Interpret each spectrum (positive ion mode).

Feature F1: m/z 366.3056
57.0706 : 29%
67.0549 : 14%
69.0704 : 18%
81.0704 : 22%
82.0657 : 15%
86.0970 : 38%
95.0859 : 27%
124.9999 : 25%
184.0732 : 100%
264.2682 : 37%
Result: By mass alone: 95.0859 C7H11+, 86.0970 C5H12N+, 82.0657 C5H8N+, 81.0704 C6H9+, 69.0704 C5H9+, 67.0549 C5H7+, 57.0706 C4H9+. Formula: undetermined. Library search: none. RT 225 s.

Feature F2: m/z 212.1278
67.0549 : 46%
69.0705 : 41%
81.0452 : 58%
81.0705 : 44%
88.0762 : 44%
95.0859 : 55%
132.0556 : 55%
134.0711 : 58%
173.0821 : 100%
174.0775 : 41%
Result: Best ion formula, uncertain: C11H18NO3+. RT 293 s.

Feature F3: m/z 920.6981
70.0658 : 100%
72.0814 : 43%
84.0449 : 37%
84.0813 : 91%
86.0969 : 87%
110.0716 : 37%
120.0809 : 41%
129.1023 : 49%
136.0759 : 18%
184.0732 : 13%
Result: By mass alone: 120.0809 C8H10N+, 110.0716 C5H8N3+, 86.0969 C5H12N+, 84.0813 C5H10N+, 84.0449 C4H6NO+, 72.0814 C4H10N+, 70.0658 C4H8N+. Formula: undetermined. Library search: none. RT 356 s.

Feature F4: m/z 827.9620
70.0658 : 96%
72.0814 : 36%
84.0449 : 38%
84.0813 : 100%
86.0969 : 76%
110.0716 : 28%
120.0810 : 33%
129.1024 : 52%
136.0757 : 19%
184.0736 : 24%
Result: By mass alone: 120.0810 C8H10N+, 110.0716 C5H8N3+, 86.0969 C5H12N+, 84.0813 C5H10N+, 84.0449 C4H6NO+, 72.0814 C4H10N+, 70.0658 C4H8N+. Formula: undetermined. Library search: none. RT 357 s.

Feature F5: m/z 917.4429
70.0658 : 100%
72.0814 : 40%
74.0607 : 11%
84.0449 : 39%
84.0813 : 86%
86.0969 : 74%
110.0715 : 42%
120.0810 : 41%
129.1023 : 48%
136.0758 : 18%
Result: By mass alone: 120.0810 C8H10N+, 110.0715 C5H8N3+, 86.0969 C5H12N+, 84.0813 C5H10N+, 84.0449 C4H6NO+, 74.0607 C3H8NO+, 72.0814 C4H10N+, 70.0658 C4H8N+. Formula: undetermined. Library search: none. RT 358 s.

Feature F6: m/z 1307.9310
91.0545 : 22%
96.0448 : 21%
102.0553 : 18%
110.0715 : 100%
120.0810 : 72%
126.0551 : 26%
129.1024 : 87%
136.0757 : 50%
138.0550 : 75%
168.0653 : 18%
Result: By mass alone: 120.0810 C8H10N+, 110.0715 C5H8N3+, 102.0553 C4H8NO2+, 96.0448 C5H6NO+, 91.0545 C7H7+. Formula: undetermined. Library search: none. RT 358 s.

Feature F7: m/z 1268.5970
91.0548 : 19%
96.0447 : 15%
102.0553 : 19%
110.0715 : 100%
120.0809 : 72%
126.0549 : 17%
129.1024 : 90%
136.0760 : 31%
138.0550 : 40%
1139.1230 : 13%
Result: By mass alone: 120.0809 C8H10N+, 110.0715 C5H8N3+, 102.0553 C4H8NO2+, 96.0447 C5H6NO+, 91.0548 C7H7+. Formula: undetermined. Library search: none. RT 362 s.

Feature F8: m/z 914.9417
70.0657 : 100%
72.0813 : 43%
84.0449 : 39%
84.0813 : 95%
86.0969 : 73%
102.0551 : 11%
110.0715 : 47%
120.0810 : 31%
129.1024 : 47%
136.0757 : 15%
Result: By mass alone: 120.0810 C8H10N+, 110.0715 C5H8N3+, 102.0551 C4H8NO2+, 86.0969 C5H12N+, 84.0813 C5H10N+, 84.0449 C4H6NO+, 72.0813 C4H10N+, 70.0657 C4H8N+. Formula: undetermined. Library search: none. RT 362 s.

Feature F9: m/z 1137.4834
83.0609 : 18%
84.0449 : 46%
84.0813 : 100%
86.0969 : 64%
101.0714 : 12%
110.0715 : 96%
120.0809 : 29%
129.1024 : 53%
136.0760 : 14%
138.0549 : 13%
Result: By mass alone: 136.0760 C8H10NO+, 120.0809 C8H10N+, 110.0715 C5H8N3+, 101.0714 C4H9N2O+, 86.0969 C5H12N+, 84.0813 C5H10N+, 84.0449 C4H6NO+, 83.0609 C4H7N2+. Formula: undetermined. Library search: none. RT 364 s.

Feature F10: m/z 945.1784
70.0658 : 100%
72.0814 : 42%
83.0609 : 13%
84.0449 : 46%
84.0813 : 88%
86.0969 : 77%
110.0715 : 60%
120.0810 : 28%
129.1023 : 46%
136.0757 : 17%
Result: By mass alone: 120.0810 C8H10N+, 110.0715 C5H8N3+, 86.0969 C5H12N+, 84.0813 C5H10N+, 84.0449 C4H6NO+, 83.0609 C4H7N2+, 72.0814 C4H10N+, 70.0658 C4H8N+. Formula: undetermined. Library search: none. RT 364 s.

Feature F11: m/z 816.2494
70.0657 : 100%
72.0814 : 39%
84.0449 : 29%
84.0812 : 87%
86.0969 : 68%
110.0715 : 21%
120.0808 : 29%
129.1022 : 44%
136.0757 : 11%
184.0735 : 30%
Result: By mass alone: 120.0808 C8H10N+, 110.0715 C5H8N3+, 86.0969 C5H12N+, 84.0812 C5H10N+, 84.0449 C4H6NO+, 72.0814 C4H10N+, 70.0657 C4H8N+. Formula: undetermined. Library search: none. RT 364 s.

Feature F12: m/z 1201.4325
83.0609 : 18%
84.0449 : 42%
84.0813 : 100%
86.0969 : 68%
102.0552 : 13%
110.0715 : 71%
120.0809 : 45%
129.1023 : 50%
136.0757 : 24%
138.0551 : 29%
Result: By mass alone: 120.0809 C8H10N+, 110.0715 C5H8N3+, 102.0552 C4H8NO2+, 86.0969 C5H12N+, 84.0813 C5H10N+, 84.0449 C4H6NO+, 83.0609 C4H7N2+. Formula: undetermined. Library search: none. RT 364 s.

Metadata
Organism: Mus musculus
Acquired on: Q Exactive
Extract: aqueous only, no organic extraction
Method: C8 column, positive mode, Q Exactive
Latitude and longitude as deposited: 35.19 N, 97.44 W
Material: heart slices
Title: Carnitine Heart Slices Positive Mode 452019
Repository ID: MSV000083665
